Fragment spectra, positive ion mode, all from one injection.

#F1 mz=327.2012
60.081:61 89.060:100[C4H9O2+] 126.899:13 133.086:62[C6H13O3+] 189.146:14 265.071:12 319.763:12
-> Tentatively heptaethylene glycol, OCCOCCOCCOCCOCCOCCOCCO (C14H30O8, [M+H]+). Likely class: Organooxygen compounds. Estimated probability 0.64. The spectrum may be mixed. RT 0.7 min. CE 30.
Chance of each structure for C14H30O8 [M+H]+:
  heptaethylene glycol, OCCOCCOCCOCCOCCOCCOCCO, p=0.64
  none of these, p=0.36

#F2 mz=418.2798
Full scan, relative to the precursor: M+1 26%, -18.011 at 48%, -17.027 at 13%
60.081:100[C3H10N+] 70.012:16 102.127:64[C6H16N+] 118.123:23[C6H16NO+] 120.045:30[C7H6NO+] 175.984:17 257.216:18 332.987:20 348.024:15
-> Ion formula probably C21H40NO7+. This scan alone may not settle the call. Estimated probability 0.75. RT 0.7 min. CE 30.

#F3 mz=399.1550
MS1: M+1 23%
60.081:3 102.128:6 118.065:13[C8H8N+] 120.044:100[C7H6NO+] 127.039:2 138.054:9[C7H8NO2+] 160.075:8[C10H10NO+] 184.076:2 198.092:6[C13H12NO+] 226.086:11[C14H12NO2+]
-> Tentatively Nc1ccccc1C(=O)OCC1OC(n2ccc3ccccc32)C(O)C(O)C1O (C21H22N2O6, [M+H]+). Estimated probability 0.66. RT 0.7 min. CE 30.
Chance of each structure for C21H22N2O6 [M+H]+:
  Nc1ccccc1C(=O)OCC1OC(n2ccc3ccccc32)C(O)C(O)C1O, p=0.66
  none of these, p=0.34

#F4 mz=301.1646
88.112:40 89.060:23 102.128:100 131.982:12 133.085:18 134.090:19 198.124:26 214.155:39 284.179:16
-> Ion formula probably C15H25O6+. This ion alone may not settle the call. Much of the strong signal is not assigned to this ion. The spectrum may be mixed. RT 0.7 min. CE 30.

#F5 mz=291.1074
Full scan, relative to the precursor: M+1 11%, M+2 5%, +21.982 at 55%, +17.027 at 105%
51.894:9 54.979:8 99.044:31[C5H7O2+] 118.122:9 154.119:8 159.065:100[C7H11O4+]
-> Ion formula probably C12H19O8+. Estimated probability 0.65. RT 0.7 min. CE 30.

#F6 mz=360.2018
60.081:21[C3H10N+] 62.060:12[C2H8NO+] 102.091:86[C5H12NO+] 102.128:9[C6H16N+] 123.117:12[C9H15+] 159.065:34[C7H11O4+] 184.169:9[C11H22NO+] 220.118:60[C9H18NO5+] 260.149:100[C12H22NO5+] 270.171:10
-> Ion formula probably C17H30NO7+. This ion alone may not settle the call. Estimated probability 0.87. The spectrum may be mixed. RT 0.7 min. CE 30.

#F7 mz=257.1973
112.076:9[C6H10NO+] 114.091:13[C6H12NO+] 116.071:15[C5H10NO2+] 116.107:39[C6H14NO+] 142.123:21[C8H16NO+] 155.118:12[C8H15N2O+] 156.138:11[C9H18NO+] 157.133:57[C8H17N2O+] 172.145:18[C8H18N3O+ loss of C4H7NO] 198.124:100[C9H16N3O2+ loss of C3H9N]
-> C12H25N4O2+; most likely C12H24N4O2 as [M+H]+. No structure assigned. Estimated probability 0.73. The spectrum may be mixed. RT 0.7 min. CE 30.

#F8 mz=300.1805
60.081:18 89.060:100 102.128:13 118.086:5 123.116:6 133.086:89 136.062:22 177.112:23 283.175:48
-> By mass alone: 136.062 C5H6N5+, 133.086 C6H13O3+, 123.116 C9H15+, 118.086 C5H12NO2+, 102.128 C6H16N+, 89.060 C4H9O2+, 60.081 C3H10N+. The spectrum may be mixed. RT 0.7 min. CE 30.

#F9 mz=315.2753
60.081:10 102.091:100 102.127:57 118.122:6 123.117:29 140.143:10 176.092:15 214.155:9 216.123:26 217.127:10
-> Formula candidates: C16H35N4O2+ 0.75. The first would be C16H34N4O2 as [M+H]+. Assuming C16H35N4O2+: fragments: 214.155 C10H20N3O2+, 140.143 C9H18N+, 123.117 C9H15+, 118.122 C6H16NO+, 102.127 C6H16N+, 102.091 C5H12NO+, 60.081 C3H10N+. The spectrum may be mixed. RT 0.7 min. CE 30.

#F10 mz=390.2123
60.081:52[C3H10N+] 102.091:100[C5H12NO+] 102.128:30[C6H16N+] 118.086:12[C5H12NO2+] 123.116:25[C9H15+] 133.085:10[C6H13O3+] 146.118:35[C7H16NO2+] 250.132:13 289.230:10 290.161:29
-> Composition C18H32NO8+; not identified further. This scan alone may not settle the call. Estimated probability 0.90. The spectrum may be mixed. RT 0.7 min. CE 30.

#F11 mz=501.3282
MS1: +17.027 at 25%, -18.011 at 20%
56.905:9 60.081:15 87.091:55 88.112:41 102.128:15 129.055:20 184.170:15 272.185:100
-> By mass alone: 129.055 C6H9O3+, 88.112 C5H14N+, 87.091 C4H11N2+, 60.081 C3H10N+. Formula candidates: C24H45N4O7+ 0.22. RT 0.7 min. CE 30.

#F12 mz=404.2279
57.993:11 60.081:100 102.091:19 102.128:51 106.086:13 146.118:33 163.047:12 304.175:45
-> By mass alone: 146.118 C7H16NO2+, 106.086 C4H12NO2+, 102.128 C6H16N+, 102.091 C5H12NO+, 60.081 C3H10N+. The spectrum may be mixed. RT 0.7 min. CE 30.

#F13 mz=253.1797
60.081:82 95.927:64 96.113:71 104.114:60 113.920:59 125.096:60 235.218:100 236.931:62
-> Ion formula probably C15H25O3+. This scan alone may not settle the call. The spectrum may be mixed. RT 0.7 min. CE 30.

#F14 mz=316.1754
58.065:46[C3H8N+] 60.081:34[C3H10N+] 72.081:9[C4H10N+] 102.091:24[C5H12NO+] 102.128:76[C6H16N+] 103.131:13 123.117:36[C9H15+] 140.143:100[C9H18N+] 176.091:15[C7H14NO4+] 202.108:9[C9H16NO4+]
-> Ion formula probably C15H26NO6+. Estimated probability 0.85. The spectrum may be mixed. RT 0.7 min. CE 30.

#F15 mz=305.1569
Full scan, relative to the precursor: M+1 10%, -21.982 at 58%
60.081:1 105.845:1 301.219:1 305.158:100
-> Composition C12H26NaO7+; not identified further. This ion alone may not settle the call. RT 0.7 min. CE 30.

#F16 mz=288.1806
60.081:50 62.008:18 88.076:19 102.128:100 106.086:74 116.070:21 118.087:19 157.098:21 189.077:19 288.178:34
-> By mass alone: 118.087 C5H12NO2+, 116.070 C5H10NO2+, 106.086 C4H12NO2+, 102.128 C6H16N+, 88.076 C4H10NO+, 60.081 C3H10N+. The spectrum may be mixed. RT 0.7 min. CE 30.

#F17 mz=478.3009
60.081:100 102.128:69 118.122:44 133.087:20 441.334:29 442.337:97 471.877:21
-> By mass alone: 118.122 C6H16NO+, 102.128 C6H16N+, 60.081 C3H10N+. The spectrum may be mixed. RT 0.7 min. CE 30.

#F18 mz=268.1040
60.081:100[C3H10N+] 100.112:15 103.075:15[C5H11O2+] 136.061:70[C5H6N5+] 249.233:25
-> Tentatively Adenosine, Nc1ncnc2c1ncn2C1OC(CO)C(O)C1O or a related isomer (C10H13N5O4, [M+H]+). Estimated probability 0.60. The spectrum may be mixed. RT 0.7 min. CE 30.
Chance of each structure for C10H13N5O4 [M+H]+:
  Adenosine, Nc1ncnc2c1ncn2C1OC(CO)C(O)C1O, p=0.28
  none of these, p=0.72

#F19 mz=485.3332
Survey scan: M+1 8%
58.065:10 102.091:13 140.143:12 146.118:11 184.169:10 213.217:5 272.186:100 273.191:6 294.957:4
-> By mass alone: 146.118 C7H16NO2+, 140.143 C9H18N+, 102.091 C5H12NO+, 58.065 C3H8N+. Formula candidates: C24H45N4O6+ 0.47. RT 0.7 min. CE 30.

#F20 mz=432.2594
60.081:17 88.112:6 89.060:100[C4H9O2+] 102.128:13 119.085:37[C9H11+] 133.086:92[C6H13O3+] 135.080:15[C9H11O+] 177.112:23[C8H17O4+] 221.138:5[C10H21O5+] 415.255:10
-> Ion formula probably C21H38NO8+. The call may need more than this one scan. Estimated probability 0.58. The spectrum may be mixed. RT 0.7 min. CE 30.

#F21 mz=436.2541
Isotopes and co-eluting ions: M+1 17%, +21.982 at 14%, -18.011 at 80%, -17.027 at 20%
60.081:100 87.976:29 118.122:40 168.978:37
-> Ion formula probably C20H38NO9+. This scan alone may not settle the call. Estimated probability 0.87. RT 0.7 min. CE 30.

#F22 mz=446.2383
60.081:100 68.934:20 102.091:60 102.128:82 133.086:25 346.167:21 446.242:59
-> By mass alone: 133.086 C6H13O3+, 102.128 C6H16N+, 102.091 C5H12NO+, 60.081 C3H10N+. Formula candidates: C21H36NO9+ 0.72. The spectrum may be mixed. RT 0.7 min. CE 30.

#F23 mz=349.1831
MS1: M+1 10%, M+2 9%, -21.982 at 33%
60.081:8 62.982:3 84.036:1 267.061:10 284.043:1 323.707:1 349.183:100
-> Composition C14H30NaO8+; not identified further. This ion alone may not settle the call. RT 0.7 min. CE 30.

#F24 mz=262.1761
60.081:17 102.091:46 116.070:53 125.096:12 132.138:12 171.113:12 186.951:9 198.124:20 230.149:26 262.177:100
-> Losses from the precursor: CH4O to 230.149. Formula candidates: C11H24N3O4+ 0.83. The first would be C11H23N3O4 as [M+H]+. Assuming C11H24N3O4+: peaks explained: 230.149 C10H20N3O3+, 198.124 C9H16N3O2+, 171.113 C8H15N2O2+, 132.138 C7H18NO+, 125.096 C8H13O+, 116.070 C5H10NO2+, 102.091 C5H12NO+, 60.081 C3H10N+. The spectrum may be mixed. RT 0.7 min. CE 30.

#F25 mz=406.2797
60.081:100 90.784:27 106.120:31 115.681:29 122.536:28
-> Ion formula probably C20H40NO7+. This scan alone may not settle the call. Much of the strong signal is not assigned to this ion. The spectrum may be mixed. RT 0.7 min. CE 30.

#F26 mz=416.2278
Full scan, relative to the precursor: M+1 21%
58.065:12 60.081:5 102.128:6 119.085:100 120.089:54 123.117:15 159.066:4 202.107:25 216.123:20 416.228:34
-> By mass alone: 123.117 C9H15+, 119.085 C9H11+, 102.128 C6H16N+, 60.081 C3H10N+, 58.065 C3H8N+. RT 0.7 min. CE 30.

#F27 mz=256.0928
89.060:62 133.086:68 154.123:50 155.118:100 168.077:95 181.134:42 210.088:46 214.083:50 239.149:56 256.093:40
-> Composition C10H14N3O5+; not identified further. This scan alone may not settle the call. The spectrum may be mixed. RT 0.7 min. CE 30.

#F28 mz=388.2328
60.081:35[C3H10N+] 88.112:13[C5H14N+] 89.060:96[C4H9O2+] 102.127:10[C6H16N+] 109.106:7 133.086:100[C6H13O3+] 177.113:24[C8H17O4+] 184.169:8[C11H22NO+] 371.228:20
-> Ion formula probably C19H34NO7+. This ion alone may not settle the call. Estimated probability 0.77. The spectrum may be mixed. RT 0.7 min. CE 30.

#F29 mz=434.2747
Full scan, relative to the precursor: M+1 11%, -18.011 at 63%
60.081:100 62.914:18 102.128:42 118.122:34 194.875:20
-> By mass alone: 118.122 C6H16NO+, 102.128 C6H16N+, 60.081 C3H10N+. Formula candidates: C21H40NO8+ 0.76. RT 0.7 min. CE 30.

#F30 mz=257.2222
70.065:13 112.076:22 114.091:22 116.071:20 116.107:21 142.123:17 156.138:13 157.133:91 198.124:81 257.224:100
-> By mass alone: 157.133 C8H17N2O+, 156.138 C9H18NO+, 142.123 C8H16NO+, 116.107 C6H14NO+, 116.071 C5H10NO2+, 114.091 C6H12NO+, 112.076 C6H10NO+, 70.065 C4H8N+. The spectrum may be mixed. RT 0.7 min. CE 30.

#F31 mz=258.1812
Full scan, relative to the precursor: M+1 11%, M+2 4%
58.065:7[C3H8N+] 70.065:10[C4H8N+] 104.107:6[C5H14NO+] 112.075:25[C6H10NO+] 114.091:23[C6H12NO+] 116.070:16[C5H10NO2+] 123.117:11[C9H15+] 157.133:100[C8H17N2O+] 198.123:7[C9H16N3O2+ loss of C3H8O] 258.181:71[C12H24N3O3+ (precursor)]
-> Ion formula probably C12H24N3O3+. Estimated probability 0.77. RT 0.7 min. CE 30.

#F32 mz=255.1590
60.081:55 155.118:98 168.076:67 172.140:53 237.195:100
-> Ion formula probably C14H23O4+. This scan alone may not settle the call. The spectrum may be mixed. RT 0.7 min. CE 30.

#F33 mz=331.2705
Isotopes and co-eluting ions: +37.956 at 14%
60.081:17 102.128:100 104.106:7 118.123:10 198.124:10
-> Formula candidates: C16H35N4O3+ 0.54. The first would be C16H34N4O3 as [M+H]+. Assuming C16H35N4O3+: main product ions: 118.123 C6H16NO+, 102.128 C6H16N+, 60.081 C3H10N+. RT 0.7 min. CE 30.

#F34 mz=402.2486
51.947:9 60.081:68[C3H10N+] 88.112:11[C5H14N+] 89.060:15[C4H9O2+] 102.127:100[C6H16N+] 103.924:9 118.122:11[C6H16NO+] 152.178:10 184.169:78[C11H22NO+] 248.190:9
-> Ion formula probably C20H36NO7+. This ion alone may not settle the call. Estimated probability 0.81. The spectrum may be mixed. RT 0.7 min. CE 30.

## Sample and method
Instrument: Thermo Orbitrap ID-X Tribrid
Method: positive mode lipidomics, C18
Run type: pooled QC
This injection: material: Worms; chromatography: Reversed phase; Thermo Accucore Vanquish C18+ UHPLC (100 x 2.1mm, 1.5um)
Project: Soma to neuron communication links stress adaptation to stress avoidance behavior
